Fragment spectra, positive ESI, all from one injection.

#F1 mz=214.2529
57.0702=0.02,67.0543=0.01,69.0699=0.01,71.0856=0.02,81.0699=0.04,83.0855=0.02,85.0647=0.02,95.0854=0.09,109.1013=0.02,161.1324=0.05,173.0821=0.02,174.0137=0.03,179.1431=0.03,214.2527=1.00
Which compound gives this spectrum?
Ion formula probably C14H32N+. Observed at 12.1 min.

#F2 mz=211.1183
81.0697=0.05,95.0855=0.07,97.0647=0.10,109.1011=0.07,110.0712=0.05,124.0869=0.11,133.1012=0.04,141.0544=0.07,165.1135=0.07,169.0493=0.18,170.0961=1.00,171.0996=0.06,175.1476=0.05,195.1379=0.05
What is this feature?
Ion formula probably C9H15N4O2+. This spectrum alone may not be enough to confirm it. Some main peaks are unassigned, so the spectrum may be mixed. Observed at 10.6 min.

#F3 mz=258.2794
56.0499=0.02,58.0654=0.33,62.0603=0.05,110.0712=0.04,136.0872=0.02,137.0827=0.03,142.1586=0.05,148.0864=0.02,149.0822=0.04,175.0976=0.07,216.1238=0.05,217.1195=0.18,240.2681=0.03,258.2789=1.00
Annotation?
Ion formula probably C16H36NO+. Confidence 0.80. Observed at 11.5 min.
Peak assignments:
258.2789 = C16H36NO+ (precursor)
240.2681 = C16H34N+
142.1586 = C9H20N+
62.0603 = C2H8NO+
58.0654 = C3H8N+
56.0499 = C3H6N+

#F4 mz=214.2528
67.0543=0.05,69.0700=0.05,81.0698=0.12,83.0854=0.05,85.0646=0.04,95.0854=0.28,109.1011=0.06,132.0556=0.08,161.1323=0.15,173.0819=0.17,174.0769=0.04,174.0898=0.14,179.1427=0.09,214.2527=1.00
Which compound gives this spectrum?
Ion formula C14H32N+; adduct and structure open. Observed at 11.5 min.

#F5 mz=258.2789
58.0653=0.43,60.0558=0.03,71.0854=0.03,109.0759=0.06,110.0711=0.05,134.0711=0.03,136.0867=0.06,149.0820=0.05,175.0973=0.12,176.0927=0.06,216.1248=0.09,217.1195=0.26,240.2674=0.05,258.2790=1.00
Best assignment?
Ion formula probably C16H36NO+. Observed at 10.9 min.

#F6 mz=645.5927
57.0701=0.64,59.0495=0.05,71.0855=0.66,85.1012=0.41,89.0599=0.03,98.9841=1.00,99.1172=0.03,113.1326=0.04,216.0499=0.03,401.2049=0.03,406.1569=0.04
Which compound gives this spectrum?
Ion formula probably C39H82O4P+. Confidence 0.67. Observed at 10.3 min.
Peak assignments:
113.1326 = C8H17+
98.9841 = H4O4P+
85.1012 = C6H13+
71.0855 = C5H11+
59.0495 = C3H7O+
57.0701 = C4H9+
Ranked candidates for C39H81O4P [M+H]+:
0.09 tris(11-methyldodecyl) phosphate, CC(C)CCCCCCCCCCOP(=O)(OCCCCCCCCCCC(C)C)OCCCCCCCCCCC(C)C
0.06 tritridecyl phosphate, CCCCCCCCCCCCCOP(=O)(OCCCCCCCCCCCCC)OCCCCCCCCCCCCC
0.85 something else

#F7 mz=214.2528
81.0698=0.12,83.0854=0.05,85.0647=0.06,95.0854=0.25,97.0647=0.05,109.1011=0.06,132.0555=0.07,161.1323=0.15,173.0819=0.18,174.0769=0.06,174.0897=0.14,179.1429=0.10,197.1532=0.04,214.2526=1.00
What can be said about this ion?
Ion formula C14H32N+; adduct and structure open. Observed at 10.9 min.

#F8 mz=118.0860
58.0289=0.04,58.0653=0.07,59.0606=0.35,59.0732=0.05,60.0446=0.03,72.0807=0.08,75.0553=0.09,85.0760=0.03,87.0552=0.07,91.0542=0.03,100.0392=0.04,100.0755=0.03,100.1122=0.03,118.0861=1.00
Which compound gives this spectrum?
Ion formula C5H12NO2+; adduct and structure open. Observed at 10.4 min.

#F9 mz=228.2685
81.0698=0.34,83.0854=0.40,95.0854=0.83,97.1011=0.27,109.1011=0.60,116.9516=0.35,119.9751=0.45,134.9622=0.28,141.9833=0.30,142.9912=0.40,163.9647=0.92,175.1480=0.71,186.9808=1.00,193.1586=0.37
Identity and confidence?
Ion formula probably C15H34N+. This spectrum alone may not be enough to confirm it. Some main peaks are unassigned, so the spectrum may be mixed. Observed at 10.3 min.

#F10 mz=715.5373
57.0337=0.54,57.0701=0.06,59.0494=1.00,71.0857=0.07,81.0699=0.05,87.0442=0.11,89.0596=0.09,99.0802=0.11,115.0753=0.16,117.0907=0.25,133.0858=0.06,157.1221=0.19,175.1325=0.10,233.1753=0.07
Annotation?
By mass alone: 157.1221 C9H17O2+, 133.0858 C6H13O3+, 117.0907 C6H13O2+, 115.0753 C6H11O2+, 99.0802 C6H11O+, 89.0596 C4H9O2+, 87.0442 C4H7O2+, 81.0699 C6H9+, 71.0857 C5H11+, 59.0494 C3H7O+, 57.0701 C4H9+, 57.0337 C3H5O+. Candidate ion formulas, none certain: C39H76N2O7P+ (94% of fragment height). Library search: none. Observed at 9.9 min.

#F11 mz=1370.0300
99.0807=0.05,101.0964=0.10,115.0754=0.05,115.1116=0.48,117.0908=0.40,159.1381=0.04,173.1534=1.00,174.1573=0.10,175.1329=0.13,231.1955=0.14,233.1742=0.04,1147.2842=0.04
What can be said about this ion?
By mass alone: 173.1534 C10H21O2+, 117.0908 C6H13O2+, 115.1116 C7H15O+, 115.0754 C6H11O2+, 101.0964 C6H13O+. Formula: undetermined. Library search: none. Observed at 10.3 min.

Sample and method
Source given for the study: built environment
Mass spectrometer: Q Exactive
Study design: Surfaces in office, research and teaching buildings were swabbed to profile the chemical makeup of the built environment. The design compares building types and surface materials, with blanks, pooled QC and standards as controls.
Method: C18 positive ESI Q Exactive Plus
Material: metal surface swab
Setting: research building
Extract: 50% ethanol
Surface location: door_handle_lab
Data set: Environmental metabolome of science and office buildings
Keywords: built environment
Accession: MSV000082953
